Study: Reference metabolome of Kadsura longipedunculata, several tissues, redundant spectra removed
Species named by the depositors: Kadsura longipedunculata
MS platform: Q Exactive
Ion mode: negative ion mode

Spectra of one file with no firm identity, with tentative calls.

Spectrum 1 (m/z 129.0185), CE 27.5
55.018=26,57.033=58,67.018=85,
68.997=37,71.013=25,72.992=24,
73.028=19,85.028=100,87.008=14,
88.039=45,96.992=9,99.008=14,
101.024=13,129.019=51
Mass differences fit C2H2O to 87.008, CO2 to 85.028, C2H4O2 to 68.997, C2H2O3 to 55.018.

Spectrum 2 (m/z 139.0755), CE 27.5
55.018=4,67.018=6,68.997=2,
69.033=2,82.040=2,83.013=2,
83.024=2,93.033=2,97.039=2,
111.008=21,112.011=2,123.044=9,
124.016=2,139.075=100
Mass differences fit C2H6O to 93.033, C4H8 to 83.013.

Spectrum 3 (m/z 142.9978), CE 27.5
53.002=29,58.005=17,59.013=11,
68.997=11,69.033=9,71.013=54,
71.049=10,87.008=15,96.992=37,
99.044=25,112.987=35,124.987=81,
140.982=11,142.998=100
Ion formula probably C5H3O5-. This spectrum alone may not be enough to confirm it.

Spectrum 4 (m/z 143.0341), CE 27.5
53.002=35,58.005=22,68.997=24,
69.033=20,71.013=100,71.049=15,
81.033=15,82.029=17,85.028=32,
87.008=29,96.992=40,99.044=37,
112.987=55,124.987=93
Possibly a dimer of the ion at 71.013. Mass differences fit CO2 to 99.044, C2H6O to 96.992, C2H2O3 to 69.033.

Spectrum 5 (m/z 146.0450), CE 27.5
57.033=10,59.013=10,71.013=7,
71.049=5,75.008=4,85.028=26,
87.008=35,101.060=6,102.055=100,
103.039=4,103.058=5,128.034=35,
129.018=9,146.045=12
Mass differences fit H2O to 128.034, CO2 to 102.055.

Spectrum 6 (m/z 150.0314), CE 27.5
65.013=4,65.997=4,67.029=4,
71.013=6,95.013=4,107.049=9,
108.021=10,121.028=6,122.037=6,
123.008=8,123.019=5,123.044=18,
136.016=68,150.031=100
Ion C6H4N3O2-, likely [M-H]- of C6H5N3O2; structure open.
Peaks: 108.021 C4H2N3O-; 123.008 C4HN3O2-•; 150.031 C6H4N3O2- precursor

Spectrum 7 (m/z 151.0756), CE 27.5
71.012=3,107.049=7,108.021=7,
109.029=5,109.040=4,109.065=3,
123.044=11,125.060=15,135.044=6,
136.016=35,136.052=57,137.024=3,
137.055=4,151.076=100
Mass differences fit C2H4 to 123.044. Fragments with one fitting formula: 108.021 C4H2N3O-.

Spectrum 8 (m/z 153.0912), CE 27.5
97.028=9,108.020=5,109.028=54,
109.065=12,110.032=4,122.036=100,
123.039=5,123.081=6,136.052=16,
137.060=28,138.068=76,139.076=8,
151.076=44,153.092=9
Ranked ion formulas (unconfirmed): C4H14ClN4- (score 0.13, explains 74%). Fragments with one fitting formula: 138.068 C6H8N3O-.

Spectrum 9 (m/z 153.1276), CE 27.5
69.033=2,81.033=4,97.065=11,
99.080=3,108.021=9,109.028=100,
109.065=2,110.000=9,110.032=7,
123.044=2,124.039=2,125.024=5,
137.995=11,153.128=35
Mass differences fit C4H8 to 97.065.

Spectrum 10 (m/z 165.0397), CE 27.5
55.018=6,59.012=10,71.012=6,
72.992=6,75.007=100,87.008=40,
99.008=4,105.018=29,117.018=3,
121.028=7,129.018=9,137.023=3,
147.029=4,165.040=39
Ion formula probably C5H9O6-. This spectrum alone may not be enough to confirm it.

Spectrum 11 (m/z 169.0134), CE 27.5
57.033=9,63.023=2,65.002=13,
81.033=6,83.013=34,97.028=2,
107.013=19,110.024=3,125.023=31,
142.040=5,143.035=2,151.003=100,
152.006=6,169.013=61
Mass differences fit H2O to 151.003, CO2 to 125.023, C3H2O3 to 83.013.

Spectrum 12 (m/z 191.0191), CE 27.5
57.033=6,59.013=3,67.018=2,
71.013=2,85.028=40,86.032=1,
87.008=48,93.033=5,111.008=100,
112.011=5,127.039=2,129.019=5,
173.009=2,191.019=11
Ion formula probably C6H7O7-. This spectrum alone may not be enough to confirm it.

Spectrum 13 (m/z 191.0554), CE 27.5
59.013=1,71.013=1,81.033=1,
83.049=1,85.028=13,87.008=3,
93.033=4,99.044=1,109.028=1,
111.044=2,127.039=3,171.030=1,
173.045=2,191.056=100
Ion formula probably C7H11O6-. This spectrum alone may not be enough to confirm it.

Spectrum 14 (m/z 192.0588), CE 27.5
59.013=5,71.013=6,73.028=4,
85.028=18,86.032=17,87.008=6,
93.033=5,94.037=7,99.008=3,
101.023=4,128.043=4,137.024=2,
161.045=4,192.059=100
Mass differences fit CH2O2 + H2O to 128.043.

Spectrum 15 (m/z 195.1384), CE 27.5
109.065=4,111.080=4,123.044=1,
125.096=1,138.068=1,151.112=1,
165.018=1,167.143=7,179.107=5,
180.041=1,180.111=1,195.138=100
Mass differences fit CO to 167.143. Fragments with one fitting formula: 138.068 C6H8N3O-.
